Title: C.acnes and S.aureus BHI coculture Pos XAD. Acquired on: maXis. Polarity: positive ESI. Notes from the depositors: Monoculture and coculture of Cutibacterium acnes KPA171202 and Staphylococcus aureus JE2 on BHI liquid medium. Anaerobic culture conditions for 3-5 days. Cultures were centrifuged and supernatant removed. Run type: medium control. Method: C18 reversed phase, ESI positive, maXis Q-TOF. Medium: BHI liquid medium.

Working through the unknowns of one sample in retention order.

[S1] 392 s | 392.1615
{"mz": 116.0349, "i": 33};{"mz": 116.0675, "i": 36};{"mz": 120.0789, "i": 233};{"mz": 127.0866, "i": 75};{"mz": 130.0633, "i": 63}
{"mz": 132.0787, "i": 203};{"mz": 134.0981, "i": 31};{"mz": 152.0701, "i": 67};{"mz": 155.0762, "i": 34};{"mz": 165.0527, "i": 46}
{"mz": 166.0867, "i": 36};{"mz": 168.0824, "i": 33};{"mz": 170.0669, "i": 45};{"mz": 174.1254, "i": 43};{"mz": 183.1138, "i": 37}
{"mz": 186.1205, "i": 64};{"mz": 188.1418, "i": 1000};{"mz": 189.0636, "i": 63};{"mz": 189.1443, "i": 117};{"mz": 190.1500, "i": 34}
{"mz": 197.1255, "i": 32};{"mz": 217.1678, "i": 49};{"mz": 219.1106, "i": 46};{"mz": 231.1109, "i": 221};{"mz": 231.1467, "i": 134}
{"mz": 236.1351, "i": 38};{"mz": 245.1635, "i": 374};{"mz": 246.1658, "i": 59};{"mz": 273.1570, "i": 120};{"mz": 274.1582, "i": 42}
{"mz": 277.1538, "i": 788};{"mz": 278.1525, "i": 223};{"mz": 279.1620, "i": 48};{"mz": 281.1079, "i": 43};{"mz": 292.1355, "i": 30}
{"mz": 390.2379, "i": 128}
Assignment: Tentative formulas, best first: C19H26N3O4S+ (score 0.12, explains 89%). Low-mass fragments fit 152.0701 C8H10NO2+, 127.0866 C6H11N2O+.

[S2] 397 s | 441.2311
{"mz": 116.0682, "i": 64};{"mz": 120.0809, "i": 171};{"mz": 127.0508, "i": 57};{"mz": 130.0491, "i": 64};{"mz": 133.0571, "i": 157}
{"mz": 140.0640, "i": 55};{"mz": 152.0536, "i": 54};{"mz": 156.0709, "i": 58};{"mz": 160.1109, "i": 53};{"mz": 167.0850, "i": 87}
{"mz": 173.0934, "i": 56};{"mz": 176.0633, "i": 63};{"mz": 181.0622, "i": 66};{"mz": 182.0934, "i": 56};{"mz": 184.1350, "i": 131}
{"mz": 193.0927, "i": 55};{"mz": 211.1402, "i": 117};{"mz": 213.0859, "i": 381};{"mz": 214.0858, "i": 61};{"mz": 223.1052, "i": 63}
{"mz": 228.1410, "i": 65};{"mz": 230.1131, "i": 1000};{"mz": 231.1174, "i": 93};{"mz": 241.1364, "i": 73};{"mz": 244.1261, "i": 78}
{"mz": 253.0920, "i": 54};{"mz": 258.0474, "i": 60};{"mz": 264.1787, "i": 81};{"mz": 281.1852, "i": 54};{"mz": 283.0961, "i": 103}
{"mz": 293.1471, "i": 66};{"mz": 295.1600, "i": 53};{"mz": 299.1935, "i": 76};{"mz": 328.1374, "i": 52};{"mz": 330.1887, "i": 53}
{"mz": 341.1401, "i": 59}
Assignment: Low-mass fragments fit 160.1109 C11H14N+, 130.0491 C5H8NO3+, 120.0809 C8H10N+.

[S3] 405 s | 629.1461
{"mz": 97.0272, "i": 352} <C5H5O2+>;{"mz": 120.0790, "i": 133} <C8H10N+>;{"mz": 127.0881, "i": 49};{"mz": 129.1002, "i": 56};{"mz": 130.0509, "i": 49}
{"mz": 133.0826, "i": 68};{"mz": 152.0554, "i": 1000} <C5H6N5O+>;{"mz": 153.0381, "i": 54} <C4H9O6+>;{"mz": 153.0585, "i": 93};{"mz": 177.1081, "i": 58}
{"mz": 181.0589, "i": 66};{"mz": 183.1484, "i": 184} <C10H19N2O+>;{"mz": 187.1038, "i": 53};{"mz": 191.1256, "i": 69} <C9H19O4+>;{"mz": 195.0771, "i": 55}
{"mz": 197.1306, "i": 53};{"mz": 201.1159, "i": 64};{"mz": 206.0573, "i": 52};{"mz": 211.1408, "i": 93};{"mz": 213.0177, "i": 74}
{"mz": 215.1398, "i": 90};{"mz": 227.1000, "i": 71};{"mz": 227.1464, "i": 63};{"mz": 229.1504, "i": 139};{"mz": 231.1196, "i": 63}
{"mz": 244.1300, "i": 201};{"mz": 248.0745, "i": 48};{"mz": 263.1325, "i": 62};{"mz": 267.1096, "i": 60};{"mz": 270.1079, "i": 47}
{"mz": 273.1311, "i": 177};{"mz": 284.1356, "i": 51};{"mz": 327.0479, "i": 60};{"mz": 340.1558, "i": 56};{"mz": 360.1911, "i": 61}
{"mz": 478.1013, "i": 97}
Assignment: Ion C20H26N10O12P+, likely [M+H]+ of C20H25N10O12P; structure open. Likely class: Purine nucleotides. Estimated probability 0.75.
Chance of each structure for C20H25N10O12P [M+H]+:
Nc1nc2c(ncn2C2OC(COP(=O)(O)OC3C(CO)OC(n4cnc5c(=O)[nH]c(N)nc54)C3O)C(O)C2O)c(=O)[nH]1 0.21
Nc1nc2c(ncn2C2OC(COP(=O)(O)OC3C(O)C(CO)OC3n3cnc4c(=O)[nH]c(N)nc43)C(O)C2O)c(=O)[nH]1 0.14
Nc1nc2c(ncn2C2OC(COP(=O)(O)OCC3OC(n4cnc5c(=O)[nH]c(N)nc54)C(O)C3O)C(O)C2O)c(=O)[nH]1 0.12
something else 0.53

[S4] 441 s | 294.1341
{"mz": 105.0649, "i": 62};{"mz": 119.0490, "i": 201} <C8H7O+ (C7H13NO4 lost)>;{"mz": 123.0448, "i": 186};{"mz": 130.0644, "i": 95} <C9H8N+ (C6H12O5 lost)>;{"mz": 133.0246, "i": 54}
{"mz": 136.0750, "i": 1000} <C8H10NO+ (C7H10O4 lost)>;{"mz": 137.0701, "i": 63};{"mz": 147.0400, "i": 110};{"mz": 149.1031, "i": 41};{"mz": 158.0557, "i": 166}
{"mz": 160.9960, "i": 41};{"mz": 165.0551, "i": 230} <C12H7N+•>;{"mz": 167.0891, "i": 41} <C6H15O5+ (C9H5N lost)>;{"mz": 182.0804, "i": 140} <C9H12NO3+ (C6H8O2 lost)>;{"mz": 195.9953, "i": 52}
{"mz": 201.0873, "i": 46};{"mz": 220.0396, "i": 40};{"mz": 236.1335, "i": 56};{"mz": 237.1501, "i": 58};{"mz": 247.0886, "i": 104}
{"mz": 248.0802, "i": 41};{"mz": 249.1568, "i": 42};{"mz": 261.1006, "i": 41};{"mz": 263.0797, "i": 76}
Assignment: Ion C15H20NO5+, likely [M+H]+ of C15H19NO5; structure open. Likely class: Carboxylic acids and derivatives. Estimated probability 0.88.

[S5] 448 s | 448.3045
{"mz": 133.0644, "i": 132} <C9H9O+>;{"mz": 133.1017, "i": 177};{"mz": 135.1145, "i": 128};{"mz": 138.0891, "i": 112} <C8H12NO+>;{"mz": 147.1152, "i": 186} <C11H15+>
{"mz": 149.1308, "i": 141} <C11H17+>;{"mz": 158.0771, "i": 119};{"mz": 159.1150, "i": 405} <C12H15+>;{"mz": 161.1319, "i": 232} <C12H17+>;{"mz": 163.1094, "i": 128} <C11H15O+>
{"mz": 173.1310, "i": 349} <C13H17+>;{"mz": 175.1459, "i": 193} <C13H19+>;{"mz": 177.1229, "i": 208};{"mz": 185.1325, "i": 148};{"mz": 197.1318, "i": 134} <C15H17+>
{"mz": 199.1482, "i": 342};{"mz": 209.1331, "i": 237};{"mz": 211.1483, "i": 197};{"mz": 213.1620, "i": 349} <C16H21+>;{"mz": 215.1756, "i": 180}
{"mz": 227.1427, "i": 111} <C16H19O+>;{"mz": 227.1726, "i": 111};{"mz": 229.1575, "i": 160} <C16H21O+>;{"mz": 235.1257, "i": 178};{"mz": 319.2409, "i": 240} <C24H31+ (C2H11NO5 lost)>
{"mz": 320.2448, "i": 128};{"mz": 321.2575, "i": 114};{"mz": 337.2486, "i": 1000} <C24H33O+ (C2H9NO4 lost)>;{"mz": 338.2573, "i": 247} <C24H34O+•>;{"mz": 339.2671, "i": 128} <C24H35O+ (C2H7NO4 lost)>
{"mz": 355.2610, "i": 651} <C24H35O2+ (C2H7NO3 lost)>;{"mz": 356.2635, "i": 252};{"mz": 412.2818, "i": 311} <C26H38NO3+ (2 H2O lost)>;{"mz": 413.2881, "i": 118};{"mz": 430.2950, "i": 530}
{"mz": 431.2966, "i": 169}
Assignment: Ion C26H42NO5+, likely [M+H]+ of C26H41NO5; structure open. Likely class: Steroids and steroid derivatives. Estimated probability 0.81.

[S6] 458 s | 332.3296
{"mz": 96.9918, "i": 31};{"mz": 97.0659, "i": 21};{"mz": 112.0652, "i": 22};{"mz": 114.0962, "i": 22};{"mz": 116.0600, "i": 21}
{"mz": 120.0801, "i": 78} <C8H10N+>;{"mz": 127.0757, "i": 20};{"mz": 132.0784, "i": 25};{"mz": 136.0593, "i": 19};{"mz": 140.1422, "i": 20}
{"mz": 146.0592, "i": 34};{"mz": 168.0687, "i": 32};{"mz": 173.0794, "i": 24};{"mz": 178.0872, "i": 29};{"mz": 188.1398, "i": 92}
{"mz": 190.0543, "i": 22};{"mz": 192.1168, "i": 20};{"mz": 194.1173, "i": 20};{"mz": 200.0305, "i": 20};{"mz": 215.1052, "i": 18}
{"mz": 234.1475, "i": 129};{"mz": 235.1611, "i": 20};{"mz": 240.2667, "i": 1000} <C16H34N+ (C7H8 lost)>;{"mz": 241.2748, "i": 140};{"mz": 258.0830, "i": 19}
{"mz": 330.1128, "i": 21};{"mz": 330.3273, "i": 21};{"mz": 332.3303, "i": 702}
Assignment: Tentatively Benzyl-dimethyl-tetradecylammonium, CCCCCCCCCCCCCC[N+](C)(C)Cc1ccccc1 or a related isomer (C23H42N, [M]+). Likely class: Benzene and substituted derivatives. Estimated probability 0.58.
Chance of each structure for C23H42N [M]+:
Benzyl-dimethyl-tetradecylammonium, CCCCCCCCCCCCCC[N+](C)(C)Cc1ccccc1 0.58
benzyl-dodecyl-diethylazanium, CCCCCCCCCCCC[N+](CC)(CC)Cc1ccccc1 0.03
something else 0.39

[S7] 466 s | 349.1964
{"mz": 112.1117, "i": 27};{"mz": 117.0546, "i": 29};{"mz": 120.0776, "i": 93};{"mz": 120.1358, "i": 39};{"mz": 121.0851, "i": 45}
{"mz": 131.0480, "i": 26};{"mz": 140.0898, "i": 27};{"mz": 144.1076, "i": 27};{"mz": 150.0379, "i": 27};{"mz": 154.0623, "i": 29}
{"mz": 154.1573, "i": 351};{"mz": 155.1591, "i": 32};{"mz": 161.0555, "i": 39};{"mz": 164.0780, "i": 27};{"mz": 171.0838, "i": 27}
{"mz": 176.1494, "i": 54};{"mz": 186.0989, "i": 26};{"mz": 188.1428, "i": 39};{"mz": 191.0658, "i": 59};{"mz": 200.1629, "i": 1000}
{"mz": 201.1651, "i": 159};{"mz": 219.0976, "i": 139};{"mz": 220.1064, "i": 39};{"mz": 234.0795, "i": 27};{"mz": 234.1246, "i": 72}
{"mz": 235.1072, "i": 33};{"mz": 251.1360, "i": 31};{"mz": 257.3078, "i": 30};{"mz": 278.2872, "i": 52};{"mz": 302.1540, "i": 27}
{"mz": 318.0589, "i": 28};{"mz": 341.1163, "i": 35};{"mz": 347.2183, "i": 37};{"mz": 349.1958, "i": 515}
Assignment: Tentative formulas, best first: C15H29N2O7+ (score 0.24, explains 63%). Low-mass fragments fit 154.1573 C10H20N+.

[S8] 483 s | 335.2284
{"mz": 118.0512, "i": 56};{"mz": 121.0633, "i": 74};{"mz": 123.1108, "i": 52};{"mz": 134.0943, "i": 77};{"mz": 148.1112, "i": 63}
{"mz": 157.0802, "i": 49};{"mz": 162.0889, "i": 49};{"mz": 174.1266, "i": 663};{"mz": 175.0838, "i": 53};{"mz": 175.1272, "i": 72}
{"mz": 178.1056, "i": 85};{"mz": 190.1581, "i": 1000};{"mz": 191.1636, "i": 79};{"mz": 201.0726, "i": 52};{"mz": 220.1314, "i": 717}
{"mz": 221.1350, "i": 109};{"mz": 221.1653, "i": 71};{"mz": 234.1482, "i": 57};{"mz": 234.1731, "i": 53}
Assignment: Tentative formulas, best first: C14H31N4O5+ (score 0.22, explains 72%).

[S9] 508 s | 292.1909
{"mz": 103.0531, "i": 172} <C8H7+ (C9H19NO3 lost)>;{"mz": 105.9779, "i": 29};{"mz": 107.0559, "i": 26};{"mz": 116.0631, "i": 28};{"mz": 120.0787, "i": 1000} <C8H10N+ (C9H16O3 lost)>
{"mz": 121.0804, "i": 180};{"mz": 130.0296, "i": 25};{"mz": 130.0637, "i": 101} <C9H8N+ (C8H18O3 lost)>;{"mz": 131.0456, "i": 39};{"mz": 135.0731, "i": 30}
{"mz": 143.0854, "i": 29};{"mz": 145.0827, "i": 26};{"mz": 153.1416, "i": 26};{"mz": 158.0604, "i": 115};{"mz": 159.0634, "i": 27}
{"mz": 160.0692, "i": 35};{"mz": 161.1007, "i": 54};{"mz": 162.0922, "i": 26};{"mz": 164.0712, "i": 27};{"mz": 166.0849, "i": 188} <C9H12NO2+ (C8H14O lost)>
{"mz": 171.0859, "i": 31};{"mz": 173.0419, "i": 32};{"mz": 175.0742, "i": 26};{"mz": 176.0275, "i": 31};{"mz": 177.9949, "i": 41}
{"mz": 179.1053, "i": 40};{"mz": 201.1003, "i": 172};{"mz": 203.1101, "i": 49};{"mz": 221.0753, "i": 28};{"mz": 221.1642, "i": 33}
{"mz": 226.1618, "i": 26};{"mz": 228.1639, "i": 27};{"mz": 247.1119, "i": 38};{"mz": 249.1638, "i": 39};{"mz": 252.1211, "i": 31}
{"mz": 273.0921, "i": 34}
Assignment: Ion C17H26NO3+, likely [M+H]+ of C17H25NO3; structure open. This scan alone may not settle the call. Estimated probability 0.91.

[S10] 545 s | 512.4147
{"mz": 107.0691, "i": 72} <C4H11O3+>;{"mz": 117.0863, "i": 89};{"mz": 133.0838, "i": 1000} <C6H13O3+>;{"mz": 134.0888, "i": 99};{"mz": 151.0949, "i": 110} <C6H15O4+>
{"mz": 170.0640, "i": 55} <C4H12NO6+>;{"mz": 171.0770, "i": 70};{"mz": 177.1099, "i": 628} <C8H17O4+>;{"mz": 195.1219, "i": 86} <C8H19O5+>;{"mz": 211.1044, "i": 59}
{"mz": 211.1468, "i": 106} <C16H19+>;{"mz": 214.0734, "i": 57};{"mz": 215.1389, "i": 118};{"mz": 222.0529, "i": 89};{"mz": 224.1422, "i": 60}
{"mz": 239.1462, "i": 136} <C10H23O6+>;{"mz": 243.0739, "i": 57};{"mz": 243.0992, "i": 65};{"mz": 245.1144, "i": 63};{"mz": 253.1178, "i": 73}
{"mz": 255.1836, "i": 61};{"mz": 256.2605, "i": 187} <C16H34NO+>;{"mz": 257.2272, "i": 76};{"mz": 262.1445, "i": 67};{"mz": 271.0686, "i": 77}
{"mz": 283.1326, "i": 116};{"mz": 283.1729, "i": 104} <C12H27O7+>;{"mz": 294.1464, "i": 60};{"mz": 311.1640, "i": 57};{"mz": 327.2003, "i": 792} <C14H31O8+ (C12H27N lost)>
{"mz": 328.2066, "i": 440};{"mz": 329.2147, "i": 66};{"mz": 351.1440, "i": 57};{"mz": 355.0892, "i": 61};{"mz": 397.1817, "i": 66}
{"mz": 439.1553, "i": 56}
Assignment: Ion C26H58NO8+, likely [M+NH4]+ of C26H54O8; structure open. Likely class: Organooxygen compounds. Estimated probability 0.75.
Chance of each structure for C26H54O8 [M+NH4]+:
Dodecylheptaglycol, CCCCCCCCCCCCOCCOCCOCCOCCOCCOCCOCCO 0.38
CCCCCCCC(CCCC)OCCOCCOCCOCCOCCOCCOCCO 0.03
something else 0.59

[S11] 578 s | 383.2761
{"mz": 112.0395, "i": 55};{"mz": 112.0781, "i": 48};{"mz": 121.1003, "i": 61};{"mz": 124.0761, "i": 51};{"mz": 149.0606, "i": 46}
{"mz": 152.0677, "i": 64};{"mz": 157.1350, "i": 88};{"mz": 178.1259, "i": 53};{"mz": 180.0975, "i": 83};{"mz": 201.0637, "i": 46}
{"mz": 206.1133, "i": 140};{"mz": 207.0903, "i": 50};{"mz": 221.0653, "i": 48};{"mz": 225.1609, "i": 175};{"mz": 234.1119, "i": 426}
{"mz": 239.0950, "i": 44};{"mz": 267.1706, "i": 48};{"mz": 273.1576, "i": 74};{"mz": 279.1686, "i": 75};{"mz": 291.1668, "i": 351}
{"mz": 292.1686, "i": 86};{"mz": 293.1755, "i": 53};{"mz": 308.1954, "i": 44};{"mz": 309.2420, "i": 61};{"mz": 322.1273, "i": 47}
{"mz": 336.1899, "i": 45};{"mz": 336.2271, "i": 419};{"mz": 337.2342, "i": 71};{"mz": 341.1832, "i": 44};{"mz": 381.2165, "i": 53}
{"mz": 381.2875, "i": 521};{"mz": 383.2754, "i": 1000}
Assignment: Neutral losses: C2H6O to 337.2342. Low-mass fragments fit 121.1003 C9H13+, 112.0395 C5H6NO2+.

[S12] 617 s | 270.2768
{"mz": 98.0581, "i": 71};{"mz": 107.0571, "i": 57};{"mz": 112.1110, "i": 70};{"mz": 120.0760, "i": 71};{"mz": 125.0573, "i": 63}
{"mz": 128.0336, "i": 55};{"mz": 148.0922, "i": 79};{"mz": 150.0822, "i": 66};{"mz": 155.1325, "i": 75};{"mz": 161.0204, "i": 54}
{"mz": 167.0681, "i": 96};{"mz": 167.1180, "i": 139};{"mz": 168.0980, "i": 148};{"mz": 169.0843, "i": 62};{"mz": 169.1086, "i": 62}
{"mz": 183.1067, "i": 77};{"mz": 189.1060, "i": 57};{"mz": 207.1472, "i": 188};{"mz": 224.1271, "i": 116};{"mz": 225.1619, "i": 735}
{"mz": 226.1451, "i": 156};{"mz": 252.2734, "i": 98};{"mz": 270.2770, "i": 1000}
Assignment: Low-mass fragments fit 112.1110 C7H14N+.
